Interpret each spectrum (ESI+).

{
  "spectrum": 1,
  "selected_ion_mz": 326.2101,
  "peaks": [[321.1929, 4.8], [276.1595, 4.0], [255.1567, 4.3, "C14H23O4+ loss of C2H5N3"], [253.1245, 3.9], [230.1620, 6.6], [229.1560, 12.2, "C11H21N2O3+ loss of C5H7NO"], [223.1108, 4.9], [215.1369, 10.1, "C10H19N2O3+ loss of C6H9NO"], [213.1231, 22.6, "C10H17N2O3+ loss of C6H11NO"], [209.0950, 7.4], [207.1047, 4.0], [190.0332, 13.3], [186.0786, 4.0], [185.1613, 11.3], [184.1493, 5.3], [183.1497, 100.0, "C10H19N2O+ loss of C6H9NO3"], [181.0961, 6.6, "C9H13N2O2+ loss of C7H15NO2"], [180.1140, 6.2, "C9H14N3O+ loss of C7H14O3"], [161.1027, 4.4], [116.0719, 15.6, "C5H10NO2+"], [86.0979, 20.7, "C5H12N+"], [70.0686, 27.5]]
}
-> Best ion formula, uncertain: C16H28N3O4+. Retention 2.0 min.
Chance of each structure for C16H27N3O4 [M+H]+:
- Ile-Pro-Pro, CCC(C)C(N)C(=O)N1CCCC1C(=O)N1CCCC1C(=O)O, p=0.38
- Leu-Pro-Pro, CC(C)CC(N)C(=O)N1CCCC1C(=O)N1CCCC1C(=O)O, p=0.07
- Pro-Ile-Pro, CCC(C)C(NC(=O)C1CCCN1)C(=O)N1CCCC1C(=O)O, p=0.04
- none of these, p=0.51

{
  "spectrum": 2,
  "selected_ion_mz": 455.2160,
  "peaks": [[372.1917, 7.5], [296.0809, 8.6], [274.1187, 6.4, "C14H16N3O3+ loss of C6H15NO5"], [256.0943, 6.4, "C10H14N3O5+ loss of C10H17NO3"], [250.1316, 7.5], [250.0409, 7.7], [245.1115, 11.6], [244.1296, 12.2, "C10H18N3O4+"], [230.0996, 7.5], [229.1801, 8.4, "C13H25O3+"], [221.1159, 6.4, "C13H17O3+"], [216.1465, 12.2], [215.1414, 100.0], [214.1391, 7.1], [195.0767, 19.7, "C9H11N2O3+"], [183.1147, 6.9], [182.1040, 6.4, "C6H16NO5+"], [169.1312, 13.3], [167.0791, 11.2], [143.1243, 6.9], [142.0435, 8.2], [86.0974, 7.7, "C5H12N+"]]
}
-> Likely formula C20H30N4O8 ([M+H]+, ion C20H31N4O8+). Likely class: Polypeptides. A better scan would help confirm this. Retention 2.0 min.
Chance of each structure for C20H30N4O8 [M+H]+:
- CC(C)C(NC(=O)C1CCCN1C(=O)C(CCC(=O)O)NC(=O)C1CCC(=O)N1)C(=O)O (in silico), p=0.20
- none of these, p=0.80

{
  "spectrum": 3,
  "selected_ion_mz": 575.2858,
  "peaks": [[468.7238, 10.3], [428.2131, 100.0], [341.1855, 11.6], [331.1629, 44.2], [314.1351, 21.1], [304.2082, 9.9], [246.1220, 12.8], [245.1254, 38.3, "C9H17N4O4+"], [244.1304, 12.4], [243.1380, 10.1], [231.1057, 15.8], [230.1129, 25.7, "C9H16N3O4+"], [226.1257, 13.5, "C8H20NO6+"], [221.1254, 10.1, "C7H17N4O4+"], [218.1322, 12.2], [217.1307, 68.4, "C8H17N4O3+"], [216.1358, 16.2], [215.1357, 20.4], [213.0863, 13.0], [198.1250, 14.3], [120.0814, 16.2, "C8H10N+"], [70.0679, 21.1]]
}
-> Likely NC(=O)CCC(NC(=O)C1CCCN1C(=O)C1CCCN1C(=O)C(N)Cc1ccccc1)C(=O)NC(CO)C(=O)O or a close isomer (C27H38N6O8, [M+H]+). Likely class: Polypeptides. A better scan would help confirm this. Retention 2.0 min.
Chance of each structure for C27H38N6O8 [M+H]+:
- NC(=O)CCC(NC(=O)C1CCCN1C(=O)C1CCCN1C(=O)C(N)Cc1ccccc1)C(=O)NC(CO)C(=O)O, p=0.71
- none of these, p=0.29

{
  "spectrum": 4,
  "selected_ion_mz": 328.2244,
  "peaks": [[322.1781, 23.1], [277.1771, 11.5], [276.1682, 16.0, "C15H22N3O2+ loss of CH8O2"], [230.1576, 17.0], [229.1564, 100.0, "C11H21N2O3+ loss of C5H9NO"], [218.1027, 8.2], [215.1401, 52.8, "C10H19N2O3+ loss of C6H11NO"], [213.1255, 16.4], [211.1462, 12.3, "C11H19N2O2+ loss of C5H11NO2"], [209.0903, 14.3], [208.1101, 21.7], [207.0992, 20.0], [191.0734, 10.8], [184.1584, 9.2], [183.1499, 27.6, "C10H19N2O+ loss of C6H11NO3"], [181.0939, 28.4], [172.0423, 12.3], [167.1121, 9.0], [116.0741, 22.5], [86.0990, 13.3], [72.0815, 10.8, "C4H10N+"], [70.0656, 32.7, "C4H8N+"]]
}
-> Likely formula C16H29N3O4 ([M+H]+, ion C16H30N3O4+). Retention 2.1 min.
Chance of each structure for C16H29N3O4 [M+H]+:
- Diprotin B, CC(C)CC(NC(=O)C1CCCN1C(=O)C(N)C(C)C)C(=O)O, p=0.14
- CCC(C)C(NC(=O)C1CCCN1C(=O)C(N)C(C)C)C(=O)O, p=0.10
- none of these, p=0.76

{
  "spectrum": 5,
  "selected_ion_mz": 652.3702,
  "peaks": [[652.3745, 4.6], [634.3597, 10.6, "C30H48N7O8+ loss of H2O"], [391.2359, 4.5], [340.2059, 11.5], [339.2060, 13.6], [323.1779, 4.9], [322.1793, 11.1], [315.1733, 15.7], [314.1721, 100.0], [294.1754, 7.9, "C10H24N5O5+"], [276.1716, 7.7], [226.1178, 4.7, "C10H16N3O3+"], [218.1227, 10.3], [217.1191, 35.1], [211.1425, 4.7], [209.0924, 5.2, "C10H13N2O3+"], [208.1105, 13.6], [199.1062, 4.2], [195.1117, 5.9, "C10H15N2O2+"], [183.1479, 9.2], [181.0930, 8.9, "C4H13N4O4+"], [86.0973, 5.8, "C5H12N+"]]
}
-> Likely formula C30H49N7O9 ([M+H]+, ion C30H50N7O9+). Likely class: Polypeptides. Retention 2.1 min.
Chance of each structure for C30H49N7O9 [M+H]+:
- CC(C)CC(NC(=O)C1CCCN1C(=O)C(N)CCC(N)=O)C(=O)N1CCCC1C(=O)N1CCCC1C(=O)NC(C(=O)O)C(C)O (in silico), p=0.13
- none of these, p=0.87

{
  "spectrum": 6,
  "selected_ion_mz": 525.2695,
  "peaks": [[382.1686, 3.7], [379.1798, 3.7], [370.1528, 3.5], [341.2118, 5.7], [337.1501, 3.5], [328.2215, 3.7], [314.1033, 3.6], [302.1214, 3.7], [252.1414, 3.5], [245.1347, 17.1], [244.1296, 100.0, "C10H18N3O4+"], [228.0984, 3.7], [227.1061, 13.4], [226.1196, 7.2, "C10H16N3O3+"], [223.1200, 4.4], [212.0824, 6.9, "C12H10N3O+"], [197.1234, 4.8, "C5H17N4O4+"], [183.1426, 4.9], [166.0541, 3.7], [147.0753, 12.3, "C5H11N2O3+"], [130.0473, 3.7], [70.0714, 4.0]]
}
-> Likely formula C23H36N6O8 ([M+H]+, ion C23H37N6O8+). A better scan would help confirm this. Retention 2.2 min.

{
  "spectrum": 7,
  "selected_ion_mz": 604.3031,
  "peaks": [[604.2993, 21.1, "C29H42N5O9+ precursor"], [507.2491, 9.4, "C24H35N4O8+ loss of C5H7NO"], [490.2433, 14.1], [489.2330, 81.0, "C24H33N4O7+ loss of C5H9NO2"], [462.2426, 9.0], [461.2386, 18.1], [441.2364, 28.7], [423.2290, 7.9], [361.1936, 12.2], [360.1932, 42.2], [327.1725, 15.6], [326.1722, 66.8], [262.1250, 15.9], [261.1237, 100.0, "C14H17N2O3+"], [245.1141, 11.3, "C10H17N2O5+"], [234.1295, 10.9], [233.1271, 49.6], [227.1031, 70.5, "C10H15N2O4+"], [197.1283, 49.7, "C10H17N2O2+"], [169.1331, 66.4, "C9H17N2O+"], [136.0755, 53.4, "C8H10NO+"], [116.0751, 7.5]]
}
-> Likely beta-casochemotide-1, CC(C)C(NC(=O)C1CCCN1C(=O)C(N)Cc1ccc(O)cc1)C(=O)NC(CCC(=O)O)C(=O)N1CCCC1C(=O)O or a close isomer (C29H41N5O9, [M+H]+). Likely class: Polypeptides. Retention 2.2 min.
Chance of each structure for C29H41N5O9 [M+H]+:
- beta-casochemotide-1, CC(C)C(NC(=O)C1CCCN1C(=O)C(N)Cc1ccc(O)cc1)C(=O)NC(CCC(=O)O)C(=O)N1CCCC1C(=O)O, p=0.73
- none of these, p=0.27

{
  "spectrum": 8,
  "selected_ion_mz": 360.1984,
  "peaks": [[330.1342, 3.2], [312.2052, 3.7], [263.1372, 18.7, "C14H19N2O3+ loss of C2H11NOS"], [230.1559, 10.3], [229.1556, 100.0, "C11H21N2O3+ loss of C5H9NOS"], [227.0599, 3.7], [217.1329, 19.3, "C13H17N2O+ loss of C3H13NO3S"], [215.0819, 3.1], [201.1111, 6.6, "C10H17O4+ loss of C6H13N3S"], [183.1467, 6.8], [153.0982, 5.2], [132.1051, 3.4], [120.0857, 12.7, "C5H14NS+"], [116.0744, 3.0], [110.0768, 3.4], [105.0598, 3.4], [104.0554, 12.5], [70.0669, 11.8, "C4H8N+"]]
}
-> Best ion formula, uncertain: C16H30N3O4S+. A better scan would help confirm this. Retention 2.2 min.
Chance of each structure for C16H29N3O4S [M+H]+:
- Met-Pro-Ile, CCC(C)C(NC(=O)C1CCCN1C(=O)C(N)CCSC)C(=O)O, p=0.19
- CSCCC(N)C(=O)N1CCC(C(=O)NC(C(=O)O)C(C)C)CC1, p=0.10
- Met-Pro-Leu, CSCCC(N)C(=O)N1CCCC1C(=O)NC(CC(C)C)C(=O)O, p=0.05
- none of these, p=0.66

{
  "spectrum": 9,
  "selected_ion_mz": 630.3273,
  "peaks": [[627.3776, 15.0], [470.1872, 9.4, "C24H28N3O7+ loss of C6H16N4O"], [415.2127, 21.6], [391.1945, 23.4], [387.1441, 8.6], [369.1264, 11.2], [366.1292, 9.2], [327.1600, 9.2], [309.1752, 8.4, "C11H25N4O6+"], [306.1119, 12.0], [284.1345, 10.7], [256.1246, 8.4, "C6H18N5O6+"], [245.1304, 14.5], [244.1304, 100.0], [230.1148, 10.7], [227.1042, 9.9], [217.1373, 15.0], [185.0885, 8.9], [120.0844, 8.6], [111.0889, 8.1], [72.0828, 8.9], [70.0651, 9.7, "C4H8N+"]]
}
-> Likely formula C30H43N7O8 ([M+H]+, ion C30H44N7O8+). Likely class: Polypeptides. A better scan would help confirm this. Retention 2.2 min.
Chance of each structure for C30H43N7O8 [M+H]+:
- NCCCCC(NC(=O)C1CCC(=O)N1)C(=O)NC(Cc1ccccc1)C(=O)N1CCCC1C(=O)NC(CCC(N)=O)C(=O)O (in silico), p=0.20
- none of these, p=0.80

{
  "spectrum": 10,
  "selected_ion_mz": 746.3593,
  "peaks": [[746.3558, 57.1, "C35H52N7O9S+ precursor"], [683.3596, 17.5], [682.3589, 53.5], [562.2438, 7.4], [504.2004, 14.8], [488.2773, 14.3], [476.2181, 7.4], [475.2012, 12.4], [411.1926, 7.8], [391.2430, 14.1], [360.1978, 10.4], [356.1204, 14.5], [328.1302, 14.1], [259.0745, 33.2], [245.1738, 17.8], [244.1651, 100.0, "C11H22N3O3+"], [226.1529, 21.6], [217.1346, 63.2], [197.0964, 14.1], [173.0969, 7.8, "C12H13O+"], [167.0791, 12.5], [129.1040, 8.8, "C6H13N2O+"]]
}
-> Likely formula C35H51N7O9S ([M+H]+, ion C35H52N7O9S+). Likely class: Polypeptides. Retention 2.3 min.
Chance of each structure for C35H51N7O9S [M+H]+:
- CS(=O)CCC(NC(=O)C1CCC(=O)N1)C(=O)N1CCCC1C(=O)NC(Cc1ccccc1)C(=O)N1CCCC1C(=O)NC(CCCCN)C(=O)O (in silico), p=0.22
- none of these, p=0.78

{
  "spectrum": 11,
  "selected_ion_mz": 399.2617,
  "peaks": [[388.1853, 9.2], [369.1720, 9.2], [369.0373, 7.7], [313.0874, 9.4], [286.1405, 8.2, "C12H20N3O5+ loss of C7H15N"], [268.0940, 10.4], [266.1187, 10.2], [246.1295, 10.2], [244.1689, 7.9, "C16H22NO+ loss of C3H13N3O4"], [238.1213, 12.2], [230.1582, 16.4], [229.1546, 100.0, "C11H21N2O3+ loss of C8H14N2O2"], [227.0308, 7.7], [215.1459, 13.1], [206.1190, 8.2, "C12H16NO2+ loss of C7H19N3O3"], [183.1489, 22.6, "C10H19N2O+"], [155.0840, 13.1, "C12H11+"], [144.0787, 8.7], [143.1239, 13.6], [130.0582, 7.4], [86.0972, 17.4, "C5H12N+"], [70.0675, 17.1]]
}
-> Best ion formula, uncertain: C19H35N4O5+. Retention 2.3 min.
Chance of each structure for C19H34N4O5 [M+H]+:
- CCC(C)C(NC(=O)C1CCCN1C(=O)C(NC(=O)C(C)N)C(C)C)C(=O)O, p=0.20
- none of these, p=0.80

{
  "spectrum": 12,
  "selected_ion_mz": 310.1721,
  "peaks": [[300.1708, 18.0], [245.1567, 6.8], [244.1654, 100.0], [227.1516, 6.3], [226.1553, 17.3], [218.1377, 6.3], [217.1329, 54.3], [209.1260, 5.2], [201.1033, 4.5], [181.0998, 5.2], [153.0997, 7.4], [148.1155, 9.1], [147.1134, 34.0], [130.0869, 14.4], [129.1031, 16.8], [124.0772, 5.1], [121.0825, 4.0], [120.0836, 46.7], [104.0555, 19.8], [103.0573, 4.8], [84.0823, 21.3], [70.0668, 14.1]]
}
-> Best ion formula, uncertain: C19H21FN3+. A better scan would help confirm this. Some main peaks are unassigned, so the spectrum may be mixed. Retention 2.3 min.

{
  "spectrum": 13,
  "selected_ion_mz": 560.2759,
  "peaks": [[392.1839, 8.2], [316.1656, 10.3, "C17H22N3O3+"], [298.1531, 4.8], [246.1176, 11.3], [245.1143, 100.0], [217.1317, 7.1], [169.0972, 28.5, "C8H13N2O2+"], [141.1018, 9.9, "C7H13N2O+"], [120.0818, 8.2, "C8H10N+"], [70.0659, 3.6]]
}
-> Likely CC(N)C(=O)N1CCCC1C(=O)NC(Cc1ccccc1)C(=O)N1CCCC1C(=O)NC(CCC(=O)O)C(=O)O or a close isomer (C27H37N5O8, [M+H]+). Likely class: Polypeptides. Retention 2.3 min.
Chance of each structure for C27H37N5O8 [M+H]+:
- CC(N)C(=O)N1CCCC1C(=O)NC(Cc1ccccc1)C(=O)N1CCCC1C(=O)NC(CCC(=O)O)C(=O)O, p=0.78
- none of these, p=0.22

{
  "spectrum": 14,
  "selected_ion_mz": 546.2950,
  "peaks": [[456.2798, 8.6], [398.2213, 7.4], [377.1772, 10.6, "C24H25O4+ loss of C3H15N5O3"], [376.1965, 7.6, "C18H26N5O4+ loss of C9H14O3"], [357.2166, 9.0], [355.1628, 8.6], [338.1548, 9.4, "C24H20NO+"], [337.1500, 13.9, "C15H21N4O5+"], [331.1170, 9.2, "C18H19O6+"], [304.1523, 7.4], [279.1362, 26.7], [261.1243, 93.8], [244.1382, 10.0, "C9H18N5O3+"], [234.1314, 16.1], [233.1274, 100.0, "C13H17N2O2+"], [217.1340, 9.6, "C13H17N2O+"], [213.0862, 13.5, "C9H13N2O4+"], [211.1367, 13.7], [171.1071, 11.2], [143.1144, 13.3], [136.0759, 10.4, "C8H10NO+"], [72.0837, 8.2]]
}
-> [M+H]+ of C27H39N5O7; a weak lead is CC(N)C(=O)NC(C(=O)N1CCCC1C(=O)NC(Cc1ccc(O)cc1)C(=O)N1CCCC1C(=O)O)C(C)C or something close to it. Likely class: Polypeptides. A better scan would help confirm this. Retention 2.3 min.
Chance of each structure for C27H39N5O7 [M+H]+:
- CC(N)C(=O)NC(C(=O)N1CCCC1C(=O)NC(Cc1ccc(O)cc1)C(=O)N1CCCC1C(=O)O)C(C)C, p=0.54
- none of these, p=0.46

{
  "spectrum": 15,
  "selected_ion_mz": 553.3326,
  "peaks": [[440.2436, 16.6], [343.2067, 11.5], [340.6501, 10.7], [326.1744, 17.8, "C15H24N3O5+"], [325.1937, 9.9, "C13H29N2O7+"], [309.1494, 14.0, "C9H21N6O6+"], [307.1825, 24.9], [266.1568, 8.2], [245.1180, 23.4], [244.1291, 45.8, "C10H18N3O4+"], [239.1291, 8.7], [231.1196, 8.7], [230.1169, 100.0, "C14H16NO2+"], [229.1538, 79.1, "C11H21N2O3+"], [227.1770, 29.2], [213.1151, 9.4], [212.1021, 43.2, "C9H14N3O3+"], [211.1441, 44.0, "C11H19N2O2+"], [199.1710, 11.7, "C12H23O2+"], [183.1543, 22.2], [169.1321, 8.2], [70.0680, 18.3]]
}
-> Likely formula C26H44N6O7 ([M+H]+, ion C26H45N6O7+). A better scan would help confirm this. Retention 2.3 min.
Chance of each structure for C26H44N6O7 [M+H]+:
- CC(C)CC(N)C(=O)N1CCCC1C(=O)NC(C(=O)N1CCCC1C(=O)NC(CCC(N)=O)C(=O)O)C(C)C, p=0.30
- CCC(C)C(N)C(=O)N1CCCC1C(=O)NC(C(=O)N1CCCC1C(=O)NC(CCC(N)=O)C(=O)O)C(C)C (in silico), p=0.06
- none of these, p=0.64

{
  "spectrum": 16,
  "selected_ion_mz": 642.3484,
  "peaks": [[543.3177, 13.0, "C24H43N6O8+ loss of C4H5NO2"], [472.2397, 92.9], [428.1437, 29.9, "C16H22N5O9+"], [358.1640, 20.9], [356.1653, 12.2], [355.1668, 36.7, "C13H27N2O9+"], [330.1663, 14.1], [315.1325, 12.5], [312.1537, 59.0], [263.1392, 14.7, "C14H19N2O3+"], [229.1504, 29.1], [226.1198, 100.0, "C10H16N3O3+"], [213.1592, 52.7, "C11H21N2O2+"], [212.1029, 19.8, "C9H14N3O3+"], [199.1068, 19.8, "C9H15N2O3+"], [198.1231, 32.9, "C9H16N3O2+"], [186.1654, 14.9], [185.1658, 38.0, "C10H21N2O+"], [143.1175, 16.6, "C7H15N2O+"], [115.0877, 15.5, "C5H11N2O+"], [101.0677, 12.2], [86.0973, 25.5, "C5H12N+"]]
}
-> Best ion formula, uncertain: C28H48N7O10+. A better scan would help confirm this. Retention 2.4 min.

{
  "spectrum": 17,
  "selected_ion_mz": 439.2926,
  "peaks": [[327.2215, 22.8, "C19H27N4O+ loss of C3H12O4"], [326.2013, 75.1], [325.2350, 11.4], [302.1436, 9.3], [298.0801, 8.4], [283.0655, 8.1], [266.1209, 9.5], [230.1587, 12.8], [229.1539, 100.0, "C11H21N2O3+"], [226.1580, 9.3, "C16H20N+"], [213.1224, 18.4, "C10H17N2O3+"], [212.1441, 17.7], [211.1405, 62.3, "C6H19N4O4+"], [184.1515, 20.0], [183.1484, 53.5, "C10H19N2O+"], [181.1428, 7.9, "C9H17N4+"], [165.0643, 9.3, "C8H9N2O2+"], [155.1159, 8.6], [126.0569, 14.2], [120.0644, 8.8, "C4H10NO3+"], [86.0973, 9.3, "C5H12N+"], [70.0662, 11.2, "C4H8N+"]]
}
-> Best ion formula, uncertain: C22H39N4O5+. Retention 2.4 min.

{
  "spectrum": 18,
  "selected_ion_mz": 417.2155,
  "peaks": [[375.1361, 5.7], [372.1755, 6.6], [303.1527, 6.9, "C20H19N2O+ loss of CH10N2O4"], [287.0473, 5.5], [276.1378, 5.2, "C19H18NO+ loss of C2H11N3O4"], [275.1324, 5.2, "C10H19N4O5+ loss of C11H10"], [274.1563, 7.5], [263.1405, 9.6], [248.0891, 5.2, "C13H14NO4+ loss of C8H15N3O"], [245.1413, 6.1, "C13H17N4O+ loss of C8H12O4"], [244.1496, 5.5], [229.1552, 13.2, "C11H21N2O3+ loss of C10H8N2O2"], [227.1335, 5.4, "C6H19N4O5+ loss of C15H10"], [217.1295, 10.9, "C8H17N4O3+"], [185.7916, 7.5], [171.0737, 7.0], [156.0838, 12.4], [155.0811, 100.0, "C7H11N2O2+"], [127.0891, 47.2], [120.0827, 22.2], [116.0707, 15.3, "C5H10NO2+"], [102.0569, 6.4]]
}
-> Likely formula C21H28N4O5 ([M+H]+, ion C21H29N4O5+). A better scan would help confirm this. Retention 2.4 min.
Chance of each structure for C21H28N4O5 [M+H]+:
- NCC(=O)N1CCCC1C(=O)NC(Cc1ccccc1)C(=O)N1CCCC1C(=O)O (in silico), p=0.12
- none of these, p=0.88

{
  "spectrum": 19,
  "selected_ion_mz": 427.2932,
  "peaks": [[425.2798, 4.5], [356.6659, 3.9], [323.1718, 4.3], [312.1947, 5.8], [310.2050, 7.4], [269.1418, 8.0], [264.1998, 3.8], [245.1264, 3.9], [215.1408, 26.4], [212.1488, 14.0], [211.1444, 100.0, "C11H19N2O2+"], [198.1308, 5.8], [197.1288, 35.4, "C10H17N2O2+"], [184.1504, 4.8], [183.1497, 34.2, "C10H19N2O+"], [170.1346, 11.8], [169.1344, 84.5, "C9H17N2O+"], [165.1340, 3.7], [158.0911, 4.1, "C6H12N3O2+"], [116.0756, 9.5], [86.0973, 11.4, "C5H12N+"], [70.0673, 10.1]]
}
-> Likely formula C21H38N4O5 ([M+H]+, ion C21H39N4O5+). Retention 2.4 min.
Chance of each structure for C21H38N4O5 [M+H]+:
- CC(C)CC(NC(=O)C(N)C(C)C)C(=O)N1CCCC1C(=O)NC(C(=O)O)C(C)C, p=0.23
- CCC(C)C(NC(=O)C(N)C(C)C)C(=O)N1CCCC1C(=O)NC(C(=O)O)C(C)C (in silico), p=0.09
- none of these, p=0.68

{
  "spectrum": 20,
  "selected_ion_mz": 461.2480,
  "peaks": [[361.2052, 12.0], [360.1921, 46.0], [348.1879, 5.5], [312.0962, 7.2], [308.1227, 5.2], [264.1393, 11.8], [263.1396, 100.0], [246.1291, 5.8], [235.1214, 5.4], [229.1553, 28.5, "C11H21N2O3+"], [225.0666, 6.3], [205.0962, 5.7, "C11H13N2O2+"], [197.1278, 14.6, "C10H17N2O2+"], [195.1091, 6.6, "C5H15N4O4+"], [187.1132, 8.5], [173.0804, 5.5], [169.1329, 18.4, "C9H17N2O+"], [166.0918, 5.4], [157.0926, 6.8], [132.0759, 5.7, "C4H10N3O2+"], [123.1137, 6.1], [70.0703, 5.5]]
}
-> Best ion formula, uncertain: C20H37N4O6S+. A better scan would help confirm this. Retention 2.4 min.

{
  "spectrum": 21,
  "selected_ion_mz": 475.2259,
  "peaks": [[443.9442, 13.0], [348.1108, 11.3, "C14H22NO7S+ loss of C6H13N3"], [296.9148, 15.9], [296.1684, 14.3], [235.1519, 11.6], [235.0237, 12.0], [231.1700, 11.6, "C11H23N2O3+"], [230.1592, 34.5, "C12H24NOS+"], [230.0762, 11.3], [229.1521, 100.0, "C11H21N2O3+"], [219.0834, 34.2, "C13H15OS+"], [217.1370, 15.3, "C10H21N2OS+"], [213.0862, 29.9, "C9H13N2O4+"], [197.1291, 16.9, "C10H17N2O2+"], [186.1220, 12.0, "C8H16N3O2+"], [183.1633, 11.6], [171.0763, 22.6, "C7H11N2O3+"], [163.0908, 11.0, "C6H15N2OS+"], [154.0699, 19.6], [113.0659, 11.6], [84.0458, 11.3, "C4H6NO+"], [70.0666, 26.9, "C4H8N+"]]
}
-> Likely formula C20H34N4O7S ([M+H]+, ion C20H35N4O7S+). A better scan would help confirm this. Retention 2.4 min.
Chance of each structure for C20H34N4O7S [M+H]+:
- CCC(C)C(NC(=O)C1CCCN1C(=O)C(CCSC)NC(=O)C(N)CC(=O)O)C(=O)O (in silico), p=0.08
- CSCCC(NC(=O)C(N)CC(=O)O)C(=O)N1CCCC1C(=O)NC(CC(C)C)C(=O)O (in silico), p=0.03
- none of these, p=0.89

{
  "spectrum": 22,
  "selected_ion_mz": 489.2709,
  "peaks": [[470.2004, 13.1], [341.1969, 10.6], [314.1033, 9.1, "C17H16NO5+ loss of C8H21N3O"], [300.1301, 8.9], [279.1347, 12.6], [275.1427, 9.1], [263.1384, 59.8, "C14H19N2O3+"], [261.1197, 12.6, "C9H17N4O5+"], [247.0487, 11.9], [246.1329, 9.1], [245.1292, 27.7, "C14H17N2O2+"], [234.1261, 15.6], [233.1266, 46.7], [230.1569, 19.5], [229.1553, 100.0, "C11H21N2O3+"], [217.1274, 14.3, "C8H17N4O3+"], [216.1393, 9.9, "C14H18NO+"], [211.1476, 27.7, "C16H19+"], [183.1510, 30.1, "C10H19N2O+"], [154.1013, 9.6], [136.0756, 56.3, "C8H10NO+"], [120.0843, 13.8]]
}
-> Best ion formula, uncertain: C25H37N4O6+. Retention 2.5 min.
Chance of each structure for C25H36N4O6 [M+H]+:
- CC(C)CC(N)C(=O)N1CCCC1C(=O)NC(Cc1ccc(O)cc1)C(=O)N1CCCC1C(=O)O, p=0.05
- CCC(C)C(NC(=O)C1CCCN1C(=O)C(Cc1ccc(O)cc1)NC(=O)C1CCCN1)C(=O)O (in silico), p=0.04
- CCC(C)C(NC(=O)C1CCCN1C(=O)C1CCCN1C(=O)C(N)Cc1ccc(O)cc1)C(=O)O (in silico), p=0.03
- none of these, p=0.88

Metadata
Organism: Pseudomonas aeruginosa
MS platform: microTOF LC
Genotype: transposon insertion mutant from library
Extract: ethyl acetate/methanol
Strain: PA14
Title: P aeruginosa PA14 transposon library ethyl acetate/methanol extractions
Tags: proteomics
